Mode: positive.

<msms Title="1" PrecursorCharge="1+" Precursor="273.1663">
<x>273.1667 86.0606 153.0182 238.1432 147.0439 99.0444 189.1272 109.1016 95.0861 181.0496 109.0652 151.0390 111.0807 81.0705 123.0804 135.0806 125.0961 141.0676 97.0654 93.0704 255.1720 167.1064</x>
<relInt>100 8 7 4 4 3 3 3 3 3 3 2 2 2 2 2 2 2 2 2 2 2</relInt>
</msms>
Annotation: Small ions: 109.1016 C8H13+, 95.0861 C7H11+, 93.0704 C7H9+, 81.0705 C6H9+. No formula scored well. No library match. Retention 2.5 min.

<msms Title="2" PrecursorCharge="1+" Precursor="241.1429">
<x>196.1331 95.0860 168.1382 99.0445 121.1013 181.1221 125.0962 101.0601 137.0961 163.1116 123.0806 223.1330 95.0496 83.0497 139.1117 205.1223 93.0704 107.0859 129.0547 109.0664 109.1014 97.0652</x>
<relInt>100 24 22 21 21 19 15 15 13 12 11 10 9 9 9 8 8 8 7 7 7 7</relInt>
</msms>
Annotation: Tentative composition C13H21O4+. Retention 3.0 min.
Peak formulas, by exact mass: 83.0497 = C5H7O+ | 93.0704 = C7H9+ | 95.0496 = C6H7O+ | 95.0860 = C7H11+ | 97.0652 = C6H9O+ | 99.0445 = C5H7O2+ | 101.0601 = C5H9O2+ | 107.0859 = C8H11+ | 109.1014 = C8H13+ | 129.0547 = C6H9O3+ | 137.0961 = C9H13O+ | 139.1117 = C9H15O+ | 163.1116 = C11H15O+ | 181.1221 = C11H17O2+ | 205.1223 = C13H17O2+ | 223.1330 = C13H19O3+
Candidates for C13H20O4 [M+H]+, with the chance of each: 0.04 bis(prop-2-enyl) heptanedioate, C=CCOC(=O)CCCCCC(=O)OCC=C | 0.03 C#CCOC(=O)CCCCCCCCC(=O)O (in silico) | 0.03 9-acetyloxynona-2,7-dienyl acetate, CC(=O)OCC=CCCCC=CCOC(C)=O | 0.90 something else

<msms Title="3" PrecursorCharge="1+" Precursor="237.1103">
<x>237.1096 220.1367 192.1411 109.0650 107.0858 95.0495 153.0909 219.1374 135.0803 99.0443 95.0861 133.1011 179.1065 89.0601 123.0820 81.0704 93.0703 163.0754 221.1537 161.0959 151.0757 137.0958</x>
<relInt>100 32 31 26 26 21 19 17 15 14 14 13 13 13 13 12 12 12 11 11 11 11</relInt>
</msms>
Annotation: C11H18NaO4+; most likely C11H18O4 as [M+Na]+. No structure assigned. This ion alone may not settle the call. Retention 3.2 min.
Peak formulas, by exact mass: 81.0704 = C6H9+ | 89.0601 = C4H9O2+ | 93.0703 = C7H9+ | 95.0495 = C6H7O+ | 95.0861 = C7H11+ | 99.0443 = C5H7O2+ | 107.0858 = C8H11+ | 109.0650 = C7H9O+ | 133.1011 = C10H13+ | 137.0958 = C9H13O+ | 151.0757 = C9H11O2+ | 153.0909 = C9H13O2+ | 161.0959 = C11H13O+ | 163.0754 = C10H11O2+ | 179.1065 = C11H15O2+ | 237.1096 = precursor

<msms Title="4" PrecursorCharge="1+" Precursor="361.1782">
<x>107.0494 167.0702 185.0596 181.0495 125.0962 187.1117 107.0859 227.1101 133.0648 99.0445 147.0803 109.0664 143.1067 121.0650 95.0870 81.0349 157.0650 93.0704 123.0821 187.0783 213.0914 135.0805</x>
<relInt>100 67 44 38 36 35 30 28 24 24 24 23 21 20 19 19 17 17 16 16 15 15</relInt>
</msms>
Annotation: Small ions: 143.1067 C8H15O2+, 121.0650 C8H9O+, 107.0859 C8H11+, 107.0494 C7H7O+, 99.0445 C5H7O2+, 93.0704 C7H9+. No formula scored well. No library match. Retention 3.3 min.

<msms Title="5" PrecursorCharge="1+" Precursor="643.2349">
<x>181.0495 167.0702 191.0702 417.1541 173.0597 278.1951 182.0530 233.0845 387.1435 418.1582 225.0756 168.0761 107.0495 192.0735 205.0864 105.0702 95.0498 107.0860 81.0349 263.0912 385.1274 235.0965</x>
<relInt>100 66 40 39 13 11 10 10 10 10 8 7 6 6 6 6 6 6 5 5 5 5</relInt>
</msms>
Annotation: C33H39O13+; most likely C33H38O13 as [M+H]+. No structure assigned. Likely class: Furanoid lignans. Retention 3.8 min.
Peak formulas, by exact mass: 95.0498 = C6H7O+ | 105.0702 = C8H9+ | 107.0495 = C7H7O+ | 107.0860 = C8H11+ | 167.0702 = C9H11O3+ | 173.0597 = C11H9O2+ | 181.0495 = C9H9O4+ | 191.0702 = C11H11O3+ | 205.0864 = C12H13O3+ | 225.0756 = C11H13O5+ | 235.0965 = C13H15O4+ | 263.0912 = C14H15O5+ | 385.1274 = C21H21O7+ | 387.1435 = C21H23O7+ | 417.1541 = C22H25O8+

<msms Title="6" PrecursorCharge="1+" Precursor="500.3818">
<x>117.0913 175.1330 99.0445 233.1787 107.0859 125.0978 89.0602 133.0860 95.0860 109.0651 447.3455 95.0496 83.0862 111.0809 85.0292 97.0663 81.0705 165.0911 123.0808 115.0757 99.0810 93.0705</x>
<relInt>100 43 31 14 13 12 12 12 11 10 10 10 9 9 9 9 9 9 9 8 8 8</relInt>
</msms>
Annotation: Tentatively PPG (8), CC(O)COC(C)COC(C)COC(C)COC(C)COC(C)COC(C)COC(C)CO or a related isomer (C24H50O9, [M+NH4]+). Retention 3.9 min.
Peak formulas, by exact mass: 81.0705 = C6H9+ | 83.0862 = C6H11+ | 85.0292 = C4H5O2+ | 89.0602 = C4H9O2+ | 93.0705 = C7H9+ | 95.0496 = C6H7O+ | 95.0860 = C7H11+ | 99.0445 = C5H7O2+ | 99.0810 = C6H11O+ | 107.0859 = C8H11+ | 109.0651 = C7H9O+ | 111.0809 = C7H11O+ | 115.0757 = C6H11O2+ | 117.0913 = C6H13O2+ | 133.0860 = C6H13O3+ | 165.0911 = C10H13O2+ | 175.1330 = C9H19O3+
Candidates for C24H50O9 [M+NH4]+, with the chance of each: 0.22 PPG (8), CC(O)COC(C)COC(C)COC(C)COC(C)COC(C)COC(C)COC(C)CO | 0.04 CC(O)COC(C)COC(C)COC(C)COCC(C)OCC(C)OCC(C)OCC(C)O | 0.03 OCCCOCCCOCCCOCCCOCCCOCCCOCCCOCCCO | 0.71 something else

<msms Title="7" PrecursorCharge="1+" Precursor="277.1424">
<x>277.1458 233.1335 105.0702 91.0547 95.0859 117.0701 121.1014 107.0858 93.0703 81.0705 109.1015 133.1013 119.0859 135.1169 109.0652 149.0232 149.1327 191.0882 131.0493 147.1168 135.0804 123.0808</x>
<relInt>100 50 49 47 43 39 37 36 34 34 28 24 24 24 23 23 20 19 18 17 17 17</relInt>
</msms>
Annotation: Small ions: 149.1327 C11H17+, 147.1168 C11H15+, 135.1169 C10H15+, 133.1013 C10H13+, 119.0859 C9H11+, 117.0701 C9H9+, 109.1015 C8H13+, 109.0652 C7H9O+, 107.0858 C8H11+, 105.0702 C8H9+, 95.0859 C7H11+, 93.0703 C7H9+, 91.0547 C7H7+, 81.0705 C6H9+. No formula scored well. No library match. Retention 4.3 min.

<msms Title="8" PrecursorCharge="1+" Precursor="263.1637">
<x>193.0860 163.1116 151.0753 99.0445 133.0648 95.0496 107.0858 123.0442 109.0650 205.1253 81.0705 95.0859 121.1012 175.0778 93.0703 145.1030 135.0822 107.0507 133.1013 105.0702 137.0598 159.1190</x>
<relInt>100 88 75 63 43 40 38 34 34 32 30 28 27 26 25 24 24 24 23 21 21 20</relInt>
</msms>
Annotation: Candidate ion formulas, none certain: C16H23O3+ 0.70. Under C16H23O3+: fragment formulas: 193.0860 C11H13O3+, 163.1116 C11H15O+, 151.0753 C9H11O2+, 137.0598 C8H9O2+, 133.1013 C10H13+, 133.0648 C9H9O+, 123.0442 C7H7O2+, 109.0650 C7H9O+, 107.0858 C8H11+, 105.0702 C8H9+, 99.0445 C5H7O2+, 95.0859 C7H11+, 95.0496 C6H7O+, 93.0703 C7H9+, 81.0705 C6H9+. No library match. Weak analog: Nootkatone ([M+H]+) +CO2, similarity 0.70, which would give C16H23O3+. Retention 4.3 min.

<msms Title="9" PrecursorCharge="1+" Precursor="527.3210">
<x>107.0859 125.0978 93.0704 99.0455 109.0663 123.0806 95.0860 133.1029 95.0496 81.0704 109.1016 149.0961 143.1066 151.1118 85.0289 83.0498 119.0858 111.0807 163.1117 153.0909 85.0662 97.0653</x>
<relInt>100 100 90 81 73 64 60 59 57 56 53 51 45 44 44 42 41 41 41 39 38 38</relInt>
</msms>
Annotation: Small ions: 163.1117 C11H15O+, 151.1118 C10H15O+, 143.1066 C8H15O2+, 119.0858 C9H11+, 111.0807 C7H11O+, 109.1016 C8H13+, 107.0859 C8H11+, 97.0653 C6H9O+, 95.0860 C7H11+, 95.0496 C6H7O+, 93.0704 C7H9+, 85.0289 C4H5O2+, 83.0498 C5H7O+, 81.0704 C6H9+. No formula scored well. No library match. Retention 4.4 min.

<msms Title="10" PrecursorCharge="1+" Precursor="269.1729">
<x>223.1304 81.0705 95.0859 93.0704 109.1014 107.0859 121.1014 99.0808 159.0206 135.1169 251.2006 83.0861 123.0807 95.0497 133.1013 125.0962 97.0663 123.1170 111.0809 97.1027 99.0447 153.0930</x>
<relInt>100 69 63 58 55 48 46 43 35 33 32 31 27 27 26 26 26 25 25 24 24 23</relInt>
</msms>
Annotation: Precursor loses C2H6O to 223.1304. Small ions: 135.1169 C10H15+, 99.0808 C6H11O+, 83.0861 C6H11+. No formula scored well. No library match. Retention 4.5 min.

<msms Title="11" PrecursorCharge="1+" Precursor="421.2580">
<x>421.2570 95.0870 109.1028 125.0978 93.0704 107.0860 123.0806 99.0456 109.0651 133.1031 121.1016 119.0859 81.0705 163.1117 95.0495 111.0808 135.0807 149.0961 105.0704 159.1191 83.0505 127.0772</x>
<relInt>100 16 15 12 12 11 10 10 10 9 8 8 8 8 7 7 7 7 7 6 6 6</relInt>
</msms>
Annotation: The ion is C24H37O6+. This scan alone may not settle the call. Retention 4.5 min.

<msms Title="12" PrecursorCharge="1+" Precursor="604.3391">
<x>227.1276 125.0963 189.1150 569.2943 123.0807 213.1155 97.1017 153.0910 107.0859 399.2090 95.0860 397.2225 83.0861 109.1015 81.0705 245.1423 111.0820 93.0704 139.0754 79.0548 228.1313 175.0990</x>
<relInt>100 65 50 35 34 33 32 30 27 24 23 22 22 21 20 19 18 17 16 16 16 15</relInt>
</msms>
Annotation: Small ions: 109.1015 C8H13+, 107.0859 C8H11+, 97.1017 C7H13+, 95.0860 C7H11+, 93.0704 C7H9+, 83.0861 C6H11+, 81.0705 C6H9+, 79.0548 C6H7+. No formula scored well. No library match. Retention 4.7 min.

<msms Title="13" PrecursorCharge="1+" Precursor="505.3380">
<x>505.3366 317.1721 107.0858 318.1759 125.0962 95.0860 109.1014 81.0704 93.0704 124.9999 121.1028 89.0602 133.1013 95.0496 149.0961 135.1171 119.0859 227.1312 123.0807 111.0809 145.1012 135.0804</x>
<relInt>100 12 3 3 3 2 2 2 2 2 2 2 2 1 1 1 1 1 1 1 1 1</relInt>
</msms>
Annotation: Small ions: 145.1012 C11H13+, 135.1171 C10H15+, 133.1013 C10H13+, 119.0859 C9H11+, 111.0809 C7H11O+, 109.1014 C8H13+, 107.0858 C8H11+, 95.0860 C7H11+, 95.0496 C6H7O+, 93.0704 C7H9+, 89.0602 C4H9O2+, 81.0704 C6H9+. No formula scored well. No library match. Retention 4.8 min.

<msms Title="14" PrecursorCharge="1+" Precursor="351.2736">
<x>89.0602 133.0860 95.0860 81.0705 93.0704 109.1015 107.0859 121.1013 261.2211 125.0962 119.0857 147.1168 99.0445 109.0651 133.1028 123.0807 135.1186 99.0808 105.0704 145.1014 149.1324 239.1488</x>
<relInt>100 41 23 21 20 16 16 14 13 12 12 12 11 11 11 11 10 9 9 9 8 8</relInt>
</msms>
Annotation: Tentative composition C18H39O6+. This ion alone may not settle the call. Retention 4.8 min.
Peak formulas, by exact mass: 81.0705 = C6H9+ | 89.0602 = C4H9O2+ | 93.0704 = C7H9+ | 95.0860 = C7H11+ | 99.0445 = C5H7O2+ | 99.0808 = C6H11O+ | 105.0704 = C8H9+ | 107.0859 = C8H11+ | 109.0651 = C7H9O+ | 109.1015 = C8H13+ | 119.0857 = C9H11+ | 133.0860 = C6H13O3+ | 145.1014 = C11H13+ | 147.1168 = C11H15+ | 149.1324 = C11H17+ | 239.1488 = C10H23O6+ | 261.2211 = C18H29O+

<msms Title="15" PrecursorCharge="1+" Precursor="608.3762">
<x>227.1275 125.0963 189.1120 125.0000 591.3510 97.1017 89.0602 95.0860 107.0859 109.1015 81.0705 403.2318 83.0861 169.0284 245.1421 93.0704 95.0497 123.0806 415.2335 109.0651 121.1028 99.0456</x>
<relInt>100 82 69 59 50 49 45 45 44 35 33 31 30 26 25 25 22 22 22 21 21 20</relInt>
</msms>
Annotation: The ion is C26H59NO12P+. This scan alone may not settle the call. Retention 5.0 min.
Peak formulas, by exact mass: 81.0705 = C6H9+ | 83.0861 = C6H11+ | 89.0602 = C4H9O2+ | 93.0704 = C7H9+ | 95.0497 = C6H7O+ | 95.0860 = C7H11+ | 97.1017 = C7H13+ | 107.0859 = C8H11+ | 109.0651 = C7H9O+ | 109.1015 = C8H13+ | 125.0000 = C2H6O4P+ | 189.1120 = C9H17O4+ | 227.1275 = C12H19O4+ | 245.1421 = C15H19NO2+• | 591.3510 = C26H56O12P+

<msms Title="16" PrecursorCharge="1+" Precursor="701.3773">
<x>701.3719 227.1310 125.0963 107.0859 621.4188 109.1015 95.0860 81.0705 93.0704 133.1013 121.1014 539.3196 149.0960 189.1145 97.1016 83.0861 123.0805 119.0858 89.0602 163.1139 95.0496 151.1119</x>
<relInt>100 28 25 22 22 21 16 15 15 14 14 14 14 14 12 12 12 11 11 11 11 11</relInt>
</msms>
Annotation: Small ions: 151.1119 C10H15O+, 133.1013 C10H13+, 119.0858 C9H11+, 109.1015 C8H13+, 107.0859 C8H11+, 97.1016 C7H13+, 95.0860 C7H11+, 95.0496 C6H7O+, 93.0704 C7H9+, 89.0602 C4H9O2+, 83.0861 C6H11+, 81.0705 C6H9+. No formula scored well. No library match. Retention 5.0 min.

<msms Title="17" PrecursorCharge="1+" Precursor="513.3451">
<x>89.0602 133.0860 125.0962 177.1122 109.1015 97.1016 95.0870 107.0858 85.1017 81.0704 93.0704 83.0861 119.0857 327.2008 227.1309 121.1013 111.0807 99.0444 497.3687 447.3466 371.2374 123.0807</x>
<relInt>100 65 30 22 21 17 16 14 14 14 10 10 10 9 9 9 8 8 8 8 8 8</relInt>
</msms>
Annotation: Small ions: 133.0860 C6H13O3+, 119.0857 C9H11+, 111.0807 C7H11O+, 109.1015 C8H13+, 107.0858 C8H11+, 99.0444 C5H7O2+, 97.1016 C7H13+, 93.0704 C7H9+, 89.0602 C4H9O2+, 85.1017 C6H13+, 83.0861 C6H11+, 81.0704 C6H9+. No formula scored well. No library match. Retention 5.0 min.

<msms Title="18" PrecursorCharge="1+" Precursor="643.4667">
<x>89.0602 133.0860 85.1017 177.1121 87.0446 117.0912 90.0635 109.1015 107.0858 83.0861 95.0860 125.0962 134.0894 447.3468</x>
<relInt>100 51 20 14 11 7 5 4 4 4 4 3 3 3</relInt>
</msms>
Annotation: Small ions: 133.0860 C6H13O3+, 117.0912 C6H13O2+, 89.0602 C4H9O2+, 87.0446 C4H7O2+, 85.1017 C6H13+. No formula scored well. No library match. Retention 5.2 min.

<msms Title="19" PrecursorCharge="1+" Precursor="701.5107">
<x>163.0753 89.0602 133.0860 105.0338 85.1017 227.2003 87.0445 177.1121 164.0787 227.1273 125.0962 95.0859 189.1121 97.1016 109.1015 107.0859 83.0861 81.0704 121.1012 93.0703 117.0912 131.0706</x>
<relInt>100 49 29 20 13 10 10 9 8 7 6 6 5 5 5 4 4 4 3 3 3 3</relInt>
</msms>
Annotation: Candidate ion formulas, none certain: C39H74O8P+ 0.74. Top candidate: [M+H]+ of C39H73O8P. Under C39H74O8P+: fragments: 227.2003 C14H27O2+, 227.1273 C12H19O4+, 189.1121 C9H17O4+, 163.0753 C10H11O2+, 109.1015 C8H13+, 107.0859 C8H11+, 105.0338 C7H5O+, 97.1016 C7H13+, 95.0859 C7H11+, 87.0445 C4H7O2+, 85.1017 C6H13+, 83.0861 C6H11+. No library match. Retention 5.4 min.

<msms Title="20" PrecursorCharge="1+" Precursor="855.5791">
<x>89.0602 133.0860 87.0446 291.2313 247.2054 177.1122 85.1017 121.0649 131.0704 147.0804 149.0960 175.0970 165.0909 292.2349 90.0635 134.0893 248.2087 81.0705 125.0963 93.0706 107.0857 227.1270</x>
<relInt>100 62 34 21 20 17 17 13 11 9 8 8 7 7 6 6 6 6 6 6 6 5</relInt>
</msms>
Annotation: Small ions: 133.0860 C6H13O3+, 131.0704 C6H11O3+, 121.0649 C8H9O+, 107.0857 C8H11+, 89.0602 C4H9O2+, 87.0446 C4H7O2+, 85.1017 C6H13+, 81.0705 C6H9+. No formula scored well. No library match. Retention 5.4 min.

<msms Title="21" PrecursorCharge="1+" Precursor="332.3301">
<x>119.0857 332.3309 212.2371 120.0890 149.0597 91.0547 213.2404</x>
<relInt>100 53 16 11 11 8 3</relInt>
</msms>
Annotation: [M]+ of C23H42N; probably dodecyl-[(4-ethylphenyl)methyl]-dimethylazanium, CCCCCCCCCCCC[N+](C)(C)Cc1ccc(CC)cc1 or a near isomer. Retention 5.4 min.
Peak formulas, by exact mass: 91.0547 = C7H7+ | 119.0857 = C9H11+ | 212.2371 = C14H30N+ | 332.3309 = precursor
Candidates for C23H42N [M]+, with the chance of each: 0.72 dodecyl-[(4-ethylphenyl)methyl]-dimethylazanium, CCCCCCCCCCCC[N+](C)(C)Cc1ccc(CC)cc1 | 0.28 something else

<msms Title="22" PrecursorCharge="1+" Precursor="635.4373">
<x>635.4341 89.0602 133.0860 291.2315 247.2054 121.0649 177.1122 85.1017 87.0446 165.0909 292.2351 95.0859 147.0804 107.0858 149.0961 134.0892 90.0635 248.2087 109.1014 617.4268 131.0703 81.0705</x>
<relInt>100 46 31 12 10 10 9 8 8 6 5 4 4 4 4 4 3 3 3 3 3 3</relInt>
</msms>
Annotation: Tentative composition C33H63O11+. This ion alone may not settle the call. Retention 5.4 min.
Peak formulas, by exact mass: 81.0705 = C6H9+ | 85.1017 = C6H13+ | 87.0446 = C4H7O2+ | 89.0602 = C4H9O2+ | 95.0859 = C7H11+ | 107.0858 = C8H11+ | 109.1014 = C8H13+ | 121.0649 = C8H9O+ | 131.0703 = C6H11O3+ | 133.0860 = C6H13O3+ | 147.0804 = C10H11O+ | 165.0909 = C10H13O2+ | 177.1122 = C8H17O4+ | 247.2054 = C17H27O+ | 291.2315 = C19H31O2+ | 617.4268 = C33H61O10+ | 635.4341 = precursor

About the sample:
Source given for the study: environmental samples
Instrument: Q-Exactive
Preparation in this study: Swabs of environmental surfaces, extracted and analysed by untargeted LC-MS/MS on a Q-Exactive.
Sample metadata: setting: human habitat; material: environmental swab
Data set: MS Human Habitat Group 2
Keywords: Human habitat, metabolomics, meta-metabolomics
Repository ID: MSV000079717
